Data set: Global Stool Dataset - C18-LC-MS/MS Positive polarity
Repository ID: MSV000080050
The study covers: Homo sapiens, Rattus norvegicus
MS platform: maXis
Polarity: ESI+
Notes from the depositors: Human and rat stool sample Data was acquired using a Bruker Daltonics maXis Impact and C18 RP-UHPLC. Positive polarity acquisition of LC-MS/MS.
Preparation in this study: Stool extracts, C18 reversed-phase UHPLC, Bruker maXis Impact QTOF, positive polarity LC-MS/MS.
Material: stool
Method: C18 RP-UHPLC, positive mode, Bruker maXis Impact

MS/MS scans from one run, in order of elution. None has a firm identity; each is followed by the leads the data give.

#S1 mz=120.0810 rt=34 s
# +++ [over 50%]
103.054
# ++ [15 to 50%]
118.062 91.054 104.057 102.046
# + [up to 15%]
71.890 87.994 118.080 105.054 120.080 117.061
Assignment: The ion is C8H10N+. A better scan would help confirm this. (p = 0.90).
Assigned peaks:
  91.054 C7H7+ (loss of CH3N)
  102.046 C8H6+•
  103.054 C8H7+ (loss of NH3)
  120.080 C8H10N+ (precursor)

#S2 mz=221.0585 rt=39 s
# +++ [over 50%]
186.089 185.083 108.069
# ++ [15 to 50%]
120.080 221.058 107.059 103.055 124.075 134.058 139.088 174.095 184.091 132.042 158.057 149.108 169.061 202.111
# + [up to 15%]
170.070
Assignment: Tentative composition C10H10ClN4+. A better scan would help confirm this.

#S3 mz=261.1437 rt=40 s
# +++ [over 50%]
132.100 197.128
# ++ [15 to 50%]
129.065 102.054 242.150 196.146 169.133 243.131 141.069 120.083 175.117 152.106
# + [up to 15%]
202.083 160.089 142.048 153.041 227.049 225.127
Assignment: Tentative composition C11H21N2O5+. (p = 0.89).
Assigned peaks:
  102.054 C4H8NO2+
  129.065 C5H9N2O2+
  132.100 C6H14NO2+
  152.106 C9H14NO+
  169.133 C9H17N2O+ (loss of C2H4O4)
  197.128 C10H17N2O2+ (loss of CH2O2 + H2O)

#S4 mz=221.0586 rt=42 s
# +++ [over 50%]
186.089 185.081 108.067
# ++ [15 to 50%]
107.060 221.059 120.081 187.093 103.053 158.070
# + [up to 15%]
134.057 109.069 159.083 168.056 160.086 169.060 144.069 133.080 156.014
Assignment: Ion C10H10ClN4+, likely [M+H]+ of C10H9ClN4; structure open. (p = 0.76).
Assigned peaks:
  103.053 C8H7+
  107.060 C6H7N2+
  108.067 C6H8N2+•
  120.081 C8H10N+
  158.070 C9H8N3+ (loss of CH2ClN)
  160.086 C9H10N3+ (loss of CClN)
  185.081 C10H9N4+ (loss of HCl)
  186.089 C10H10N4+•
  221.059 C10H10ClN4+ (precursor)
Structure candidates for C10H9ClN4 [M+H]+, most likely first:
  4-N-(6-chloropyridazin-3-yl)benzene-1,4-diamine, Nc1ccc(Nc2ccc(Cl)nn2)cc1: 22%
  other: 78%

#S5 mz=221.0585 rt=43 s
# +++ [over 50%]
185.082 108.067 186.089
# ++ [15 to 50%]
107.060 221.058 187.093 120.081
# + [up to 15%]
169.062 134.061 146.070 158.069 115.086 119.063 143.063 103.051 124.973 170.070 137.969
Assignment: Tentative composition C10H10ClN4+. A better scan would help confirm this. (p = 0.79).
Assigned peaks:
  107.060 C6H7N2+
  108.067 C6H8N2+•
  120.081 C8H10N+
  146.070 C8H8N3+ (loss of C2H2ClN)
  169.062 C10H7N3+•
  170.070 C10H8N3+ (loss of H2ClN)
  185.082 C10H9N4+ (loss of HCl)
  186.089 C10H10N4+•
  221.058 C10H10ClN4+ (precursor)

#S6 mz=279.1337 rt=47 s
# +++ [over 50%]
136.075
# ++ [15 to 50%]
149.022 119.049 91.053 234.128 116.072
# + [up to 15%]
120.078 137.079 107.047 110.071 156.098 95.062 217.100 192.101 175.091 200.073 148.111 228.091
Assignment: Ion C14H19N2O4+, likely [M+H]+ of C14H18N2O4; structure open. A better scan would help confirm this. (p = 0.75).
Assigned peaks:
  119.049 C8H7O+
  136.075 C8H10NO+
  148.111 C10H14N+
  192.101 C11H14NO2+ (loss of C3H5NO2)

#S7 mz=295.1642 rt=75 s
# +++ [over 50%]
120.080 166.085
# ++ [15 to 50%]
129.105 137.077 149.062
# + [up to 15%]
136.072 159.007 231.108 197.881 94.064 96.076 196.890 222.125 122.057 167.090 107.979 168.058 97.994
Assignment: Ion C15H23N2O4+, likely [M+H]+ of C15H22N2O4; structure open. Likely class: Carboxylic acids and derivatives. (p = 0.77).
Assigned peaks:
  94.064 C6H8N+
  120.080 C8H10N+
  166.085 C9H12NO2+
  222.125 C13H18O3+•

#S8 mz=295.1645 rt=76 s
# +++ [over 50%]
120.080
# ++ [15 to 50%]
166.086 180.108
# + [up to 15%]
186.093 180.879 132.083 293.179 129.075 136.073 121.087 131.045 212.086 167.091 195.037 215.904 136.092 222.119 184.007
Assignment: Ion C15H23N2O4+, likely [M+H]+ of C15H22N2O4; structure open. (p = 0.80).
Assigned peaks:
  120.080 C8H10N+
  131.045 C4H7N2O3+
  166.086 C9H12NO2+

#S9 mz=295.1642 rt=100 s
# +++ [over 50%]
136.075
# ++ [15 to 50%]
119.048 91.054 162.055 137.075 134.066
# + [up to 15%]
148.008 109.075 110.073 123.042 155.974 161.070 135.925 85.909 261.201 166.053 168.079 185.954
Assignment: Ion C15H23N2O4+, likely [M+H]+ of C15H22N2O4; structure open. (p = 0.81).
Assigned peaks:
  91.054 C7H7+
  109.075 C6H9N2+
  119.048 C8H7O+
  136.075 C8H10NO+
  161.070 C9H9N2O+
  162.055 C9H8NO2+
Structure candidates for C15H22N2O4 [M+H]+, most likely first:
  3-(4-hydroxyphenyl)-2-(pentylcarbamoylamino)propanoic acid, CCCCCNC(=O)NC(Cc1ccc(O)cc1)C(=O)O: 15%
  CCC(CC)NC(=O)NC(Cc1ccc(O)cc1)C(=O)O: 4%
  CCCC(C)NC(=O)NC(Cc1ccc(O)cc1)C(=O)O: 3%
  CC(C)CCNC(=O)NC(Cc1ccc(O)cc1)C(=O)O: 3%
  other: 75%

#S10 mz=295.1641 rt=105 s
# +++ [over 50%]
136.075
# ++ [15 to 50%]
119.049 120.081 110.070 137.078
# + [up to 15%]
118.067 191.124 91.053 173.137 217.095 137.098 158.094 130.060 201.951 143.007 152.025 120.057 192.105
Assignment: Tentatively Ile-Tyr, CCC(C)C(N)C(=O)NC(Cc1ccc(O)cc1)C(=O)O or a related isomer (C15H22N2O4, [M+H]+). Likely class: Carboxylic acids and derivatives. (p = 0.55).
Assigned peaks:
  91.053 C7H7+
  119.049 C8H7O+
  120.081 C8H10N+
  136.075 C8H10NO+
  217.095 C12H13N2O2+ (loss of C3H10O2)

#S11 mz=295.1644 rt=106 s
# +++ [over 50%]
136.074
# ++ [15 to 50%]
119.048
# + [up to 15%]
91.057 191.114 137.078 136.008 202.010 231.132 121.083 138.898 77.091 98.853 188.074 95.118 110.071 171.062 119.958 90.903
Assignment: Tentatively H-Leu-Tyr-OH, CC(C)CC(N)C(=O)NC(Cc1ccc(O)cc1)C(=O)O or a related isomer (C15H22N2O4, [M+H]+). (p = 0.56).
Assigned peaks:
  119.048 C8H7O+
  136.074 C8H10NO+
  231.132 C10H19N2O4+ (loss of C5H4)

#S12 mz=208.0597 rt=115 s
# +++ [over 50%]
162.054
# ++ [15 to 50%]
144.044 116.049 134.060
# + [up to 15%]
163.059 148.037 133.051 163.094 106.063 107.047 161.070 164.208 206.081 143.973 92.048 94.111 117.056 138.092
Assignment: Tentative composition C10H10NO4+. A better scan would help confirm this. (p = 0.84).
Assigned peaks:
  92.048 C6H6N+
  116.049 C8H6N+ (loss of C2H4O4)
  134.060 C8H8NO+ (loss of C2H2O3)
  144.044 C9H6NO+ (loss of CH2O2 + H2O)
  162.054 C9H8NO2+ (loss of CH2O2)

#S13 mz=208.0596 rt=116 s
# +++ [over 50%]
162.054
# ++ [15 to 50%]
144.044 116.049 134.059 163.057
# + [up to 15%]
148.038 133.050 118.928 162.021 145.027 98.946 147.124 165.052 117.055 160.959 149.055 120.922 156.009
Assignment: Tentative composition C10H10NO4+. A better scan would help confirm this. (p = 0.83).
Assigned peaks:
  116.049 C8H6N+ (loss of C2H4O4)
  134.059 C8H8NO+ (loss of C2H2O3)
  144.044 C9H6NO+ (loss of CH2O2 + H2O)
  162.054 C9H8NO2+ (loss of CH2O2)

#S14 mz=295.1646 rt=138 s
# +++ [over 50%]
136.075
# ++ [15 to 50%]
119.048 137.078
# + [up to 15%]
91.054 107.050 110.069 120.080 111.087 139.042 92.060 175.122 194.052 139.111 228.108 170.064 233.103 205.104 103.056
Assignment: [M+H]+ of C15H22N2O4; probably H-Tyr-Leu-OH, CC(C)CC(NC(=O)C(N)Cc1ccc(O)cc1)C(=O)O or a near isomer. Likely class: Carboxylic acids and derivatives. (p = 0.73).
Assigned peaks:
  91.054 C7H7+
  119.048 C8H7O+
  120.080 C8H10N+
  136.075 C8H10NO+
  139.111 C9H15O+
  175.122 C11H15N2+
Structure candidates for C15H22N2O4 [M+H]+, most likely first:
  H-Tyr-Leu-OH, CC(C)CC(NC(=O)C(N)Cc1ccc(O)cc1)C(=O)O: 10%
  H-Tyr-Ile-OH, CCC(C)C(NC(=O)C(N)Cc1ccc(O)cc1)C(=O)O: 6%
  other: 84%

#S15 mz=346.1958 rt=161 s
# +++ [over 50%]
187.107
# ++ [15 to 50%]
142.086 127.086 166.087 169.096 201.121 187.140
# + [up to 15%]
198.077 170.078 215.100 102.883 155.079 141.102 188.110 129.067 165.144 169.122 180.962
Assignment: Tentative composition C15H28N3O6+. A better scan would help confirm this. (p = 0.75).
Assigned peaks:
  127.086 C6H11N2O+
  141.102 C7H13N2O+
  142.086 C7H12NO2+
  166.087 C9H12NO2+
  169.096 C8H13N2O2+
  169.122 C10H17O2+
  187.107 C8H15N2O3+
  198.077 C9H12NO4+
Structure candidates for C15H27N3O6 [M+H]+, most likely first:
  Val-Asp-Ile, CCC(C)C(NC(=O)C(CC(=O)O)NC(=O)C(N)C(C)C)C(=O)O: 10%
  Asp-Val-Leu, CC(C)CC(NC(=O)C(NC(=O)C(N)CC(=O)O)C(C)C)C(=O)O: 4%
  Leu-Asp-Val, CC(C)CC(N)C(=O)NC(CC(=O)O)C(=O)NC(C(=O)O)C(C)C: 3%
  other: 83%

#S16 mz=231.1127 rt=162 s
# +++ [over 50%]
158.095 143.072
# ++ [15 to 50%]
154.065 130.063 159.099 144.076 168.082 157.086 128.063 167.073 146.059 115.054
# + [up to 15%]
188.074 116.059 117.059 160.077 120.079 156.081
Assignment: Likely Tetrahydroharman-3-carboxylic acid, CC1NC(C(=O)O)Cc2c1[nH]c1ccccc21 (C13H14N2O2, [M+H]+). (p = 0.81).
Assigned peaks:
  115.054 C9H7+
  143.072 C10H9N+•
  146.059 C9H8NO+ (loss of C4H7NO)
  154.065 C11H8N+ (loss of C2H7NO2)
  156.081 C11H10N+ (loss of C2H5NO2)
  158.095 C11H12N+ (loss of C2H3NO2)
  167.073 C12H9N+•
Structure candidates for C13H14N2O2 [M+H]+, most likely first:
  Tetrahydroharman-3-carboxylic acid, CC1NC(C(=O)O)Cc2c1[nH]c1ccccc21: 81%
  other: 19%

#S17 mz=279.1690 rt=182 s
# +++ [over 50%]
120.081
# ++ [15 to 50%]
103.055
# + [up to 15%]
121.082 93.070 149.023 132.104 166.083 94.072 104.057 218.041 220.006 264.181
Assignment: Ion C15H23N2O3+, likely [M+H]+ of C15H22N2O3; structure open. A better scan would help confirm this. (p = 0.82).
Assigned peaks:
  93.070 C7H9+
  120.081 C8H10N+
  149.023 C8H5O3+

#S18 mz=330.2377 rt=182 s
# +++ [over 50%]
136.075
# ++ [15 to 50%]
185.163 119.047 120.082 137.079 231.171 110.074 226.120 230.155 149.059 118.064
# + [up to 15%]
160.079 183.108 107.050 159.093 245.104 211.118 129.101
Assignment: The ion is C16H32N3O4+. A better scan would help confirm this.

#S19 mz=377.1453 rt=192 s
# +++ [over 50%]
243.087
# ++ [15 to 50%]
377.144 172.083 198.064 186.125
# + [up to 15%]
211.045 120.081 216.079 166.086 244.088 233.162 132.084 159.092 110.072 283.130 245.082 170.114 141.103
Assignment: [M+H]+ of C17H20N4O6; best candidate, uncertain: Riboflavin, Cc1cc2nc3c(=O)[nH]c(=O)nc-3n(CC(O)C(O)C(O)CO)c2cc1C. Likely class: Pteridines and derivatives. (p = 0.69).
Assigned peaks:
  120.081 C8H10N+
  141.103 C7H13N2O+
  159.092 C10H11N2+
  166.086 C9H12NO2+
  198.064 C8H10N2O4+•
  211.045 C7H7N4O4+
  216.079 C16H10N+
  245.082 C15H9N4+
  377.144 C17H21N4O6+ (precursor)
Structure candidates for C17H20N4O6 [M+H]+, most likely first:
  Riboflavin, Cc1cc2nc3c(=O)[nH]c(=O)nc-3n(CC(O)C(O)C(O)CO)c2cc1C: 69%
  Cc1cc2nc3[nH]c(=O)n(CC(O)C(O)C(O)CO)c(=O)c3nc2cc1C: 9%
  Cc1ccc2c(nc3c(=O)[nH]c(=O)nc-3n2CC(O)C(O)C(O)CO)c1C: 4%
  Cc1cc2nc(-c3nnco3)c(=O)n(CC(O)C(O)C(O)CO)c2cc1C: 3%
  other: 15%

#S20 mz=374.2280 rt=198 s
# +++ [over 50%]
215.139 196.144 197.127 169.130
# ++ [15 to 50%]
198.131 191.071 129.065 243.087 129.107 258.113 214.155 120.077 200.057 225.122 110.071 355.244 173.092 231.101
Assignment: Tentative composition C17H32N3O6+. A better scan would help confirm this. (p = 0.72).
Assigned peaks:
  110.071 C5H8N3+
  120.077 C3H10N3O2+
  129.065 C5H9N2O2+
  173.092 C7H13N2O3+
  191.071 C11H11O3+
  196.144 C10H18N3O+
  197.127 C10H17N2O2+
  200.057 C11H8N2O2+•
  214.155 C10H20N3O2+
  215.139 C10H19N2O3+
  225.122 C11H17N2O3+
  231.101 C14H15O3+
  243.087 C11H15O6+
Structure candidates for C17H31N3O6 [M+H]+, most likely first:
  Glu-Leu-Leu, CC(C)CC(NC(=O)C(CC(C)C)NC(=O)C(N)CCC(=O)O)C(=O)O: 6%
  Glu-Leu-Ile, CCC(C)C(NC(=O)C(CC(C)C)NC(=O)C(N)CCC(=O)O)C(=O)O: 4%
  CC(C)CC(NC(=O)C(CC(C)C)NC(=O)CCC(N)C(=O)O)C(=O)O: 4%
  Glu-Ile-Leu, CCC(C)C(NC(=O)C(N)CCC(=O)O)C(=O)NC(CC(C)C)C(=O)O: 4%
  other: 82%

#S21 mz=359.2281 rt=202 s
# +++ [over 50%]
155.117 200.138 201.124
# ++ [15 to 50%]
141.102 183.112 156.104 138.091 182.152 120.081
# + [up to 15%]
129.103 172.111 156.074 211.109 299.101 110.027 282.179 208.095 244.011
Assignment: Tentatively Asn-Ile-Leu, CCC(C)C(NC(=O)C(N)CC(N)=O)C(=O)NC(CC(C)C)C(=O)O or a related isomer (C16H30N4O5, [M+H]+). (p = 0.51).
Assigned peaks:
  120.081 C8H10N+
  129.103 C6H13N2O+
  138.091 C8H12NO+
  141.102 C7H13N2O+
  155.117 C8H15N2O+
  172.111 C12H14N+
  182.152 C11H20NO+
  183.112 C9H15N2O2+
  200.138 C9H18N3O2+
  201.124 C9H17N2O3+
  211.109 C13H13N3+•
  282.179 C14H24N3O3+ (loss of C2H7NO2)

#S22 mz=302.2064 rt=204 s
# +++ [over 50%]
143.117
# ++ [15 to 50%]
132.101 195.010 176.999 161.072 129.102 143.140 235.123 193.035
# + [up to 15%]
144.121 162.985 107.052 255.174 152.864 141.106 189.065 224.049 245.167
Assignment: Tentative composition C14H28N3O4+. The call may need more than this one scan. Some main peaks are unassigned, so the spectrum may be mixed.

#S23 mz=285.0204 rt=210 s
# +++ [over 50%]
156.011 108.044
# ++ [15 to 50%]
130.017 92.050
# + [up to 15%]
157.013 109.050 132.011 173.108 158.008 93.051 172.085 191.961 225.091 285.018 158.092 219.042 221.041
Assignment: Likely Sulfachloropyridazine, Nc1ccc(S(=O)(=O)Nc2ccc(Cl)nn2)cc1 (C10H9ClN4O2S, [M+H]+). (p = 0.88).
Assigned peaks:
  92.050 C6H6N+ (*c1ccc(N)cc1)
  108.044 C6H6NO+
  132.011 C4H6NO2S+
  156.011 C6H6NO2S+ (*S(=O)(=O)c1ccc(N)cc1)
  285.018 C10H10ClN4O2S+ (precursor)
Structure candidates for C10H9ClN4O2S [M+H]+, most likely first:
  Sulfachloropyridazine, Nc1ccc(S(=O)(=O)Nc2ccc(Cl)nn2)cc1: 88%
  Sulfaclozine, Nc1ccc(S(=O)(=O)Nc2cncc(Cl)n2)cc1: 4%
  other: 8%

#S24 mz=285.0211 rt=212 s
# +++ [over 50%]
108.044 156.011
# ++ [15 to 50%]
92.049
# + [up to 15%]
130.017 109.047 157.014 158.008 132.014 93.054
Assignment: Likely Sulfachloropyridazine, Nc1ccc(S(=O)(=O)Nc2ccc(Cl)nn2)cc1 (C10H9ClN4O2S, [M+H]+). (p = 0.90).
Assigned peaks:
  92.049 C6H6N+ (*c1ccc(N)cc1)
  108.044 C6H6NO+
  130.017 C4H5ClN3+ (*Nc1ccc(Cl)nn1)
  156.011 C6H6NO2S+ (*S(=O)(=O)c1ccc(N)cc1)
Structure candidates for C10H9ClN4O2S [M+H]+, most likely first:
  Sulfachloropyridazine, Nc1ccc(S(=O)(=O)Nc2ccc(Cl)nn2)cc1: 90%
  Sulfaclozine, Nc1ccc(S(=O)(=O)Nc2cncc(Cl)n2)cc1: 4%
  other: 6%

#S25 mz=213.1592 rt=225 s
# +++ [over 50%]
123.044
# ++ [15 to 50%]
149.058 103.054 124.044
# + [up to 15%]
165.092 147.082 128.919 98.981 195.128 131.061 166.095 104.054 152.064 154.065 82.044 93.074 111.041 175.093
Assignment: Tentative composition C11H21N2O2+. Some main peaks are unassigned, so the spectrum may be mixed.
